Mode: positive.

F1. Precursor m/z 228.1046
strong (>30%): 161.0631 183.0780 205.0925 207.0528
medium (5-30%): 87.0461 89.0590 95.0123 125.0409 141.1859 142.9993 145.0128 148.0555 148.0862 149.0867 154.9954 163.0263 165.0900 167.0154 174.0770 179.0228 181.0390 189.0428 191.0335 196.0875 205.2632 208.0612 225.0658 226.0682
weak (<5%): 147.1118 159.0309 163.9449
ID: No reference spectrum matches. No formula scored well. Low-mass fragments fit 95.0123 C5H3O2+, 89.0590 C4H9O2+. Retention 163 s.

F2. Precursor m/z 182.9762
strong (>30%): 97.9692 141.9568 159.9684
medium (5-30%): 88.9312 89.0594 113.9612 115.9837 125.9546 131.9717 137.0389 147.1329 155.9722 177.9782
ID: Reads as inorganic or metal-containing ion. (p = 0.80). Retention 47 s.

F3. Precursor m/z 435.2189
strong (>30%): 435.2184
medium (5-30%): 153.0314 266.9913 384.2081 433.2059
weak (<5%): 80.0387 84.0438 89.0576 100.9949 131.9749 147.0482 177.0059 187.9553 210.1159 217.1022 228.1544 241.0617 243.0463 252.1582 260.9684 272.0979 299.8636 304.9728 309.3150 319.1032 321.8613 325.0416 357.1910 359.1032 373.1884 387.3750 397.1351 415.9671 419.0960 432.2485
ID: Tentative composition C18H36NaO10+. This ion alone may not settle the call. Retention 182 s.

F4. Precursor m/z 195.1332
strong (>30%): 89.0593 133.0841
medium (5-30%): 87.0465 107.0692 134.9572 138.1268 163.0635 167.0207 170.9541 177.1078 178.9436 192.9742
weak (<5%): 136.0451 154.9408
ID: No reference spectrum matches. No formula scored well. Low-mass fragments fit 107.0692 C4H11O3+, 89.0593 C4H9O2+. Often a marker: 89.0593 (polyethylene glycol unit); isomers are possible. Retention 108 s.

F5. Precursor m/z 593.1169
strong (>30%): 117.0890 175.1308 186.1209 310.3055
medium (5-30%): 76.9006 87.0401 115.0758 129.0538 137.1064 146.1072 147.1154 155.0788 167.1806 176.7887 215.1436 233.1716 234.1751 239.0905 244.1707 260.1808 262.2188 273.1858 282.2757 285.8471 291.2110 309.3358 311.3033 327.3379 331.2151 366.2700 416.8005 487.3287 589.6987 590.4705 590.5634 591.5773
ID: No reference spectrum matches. No formula scored well. Low-mass fragments fit 137.1064 C8H13N2+, 115.0758 C6H11O2+. Retention 556 s.

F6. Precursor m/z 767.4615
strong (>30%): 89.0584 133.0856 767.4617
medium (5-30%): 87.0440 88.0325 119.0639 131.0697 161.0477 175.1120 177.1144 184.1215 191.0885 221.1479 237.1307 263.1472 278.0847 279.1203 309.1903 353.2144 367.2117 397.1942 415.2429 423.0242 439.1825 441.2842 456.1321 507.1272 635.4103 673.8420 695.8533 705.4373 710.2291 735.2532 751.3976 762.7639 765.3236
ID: [M+H]+ of C34H70O18; a weak lead is HO-PEG17-OH, OCCOCCOCCOCCOCCOCCOCCOCCOCCOCCOCCOCCOCCOCCOCCOCCOCCO or something close to it. Retention 197 s.

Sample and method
Organism or sample type: Homo sapiens
Acquired on: maXis
Study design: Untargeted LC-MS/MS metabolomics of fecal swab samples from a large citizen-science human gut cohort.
Clinical group: unhealthy (not otherwise specified)
Material: feces
Extract: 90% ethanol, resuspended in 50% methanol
Project: AmericanGut3K dataset
MassIVE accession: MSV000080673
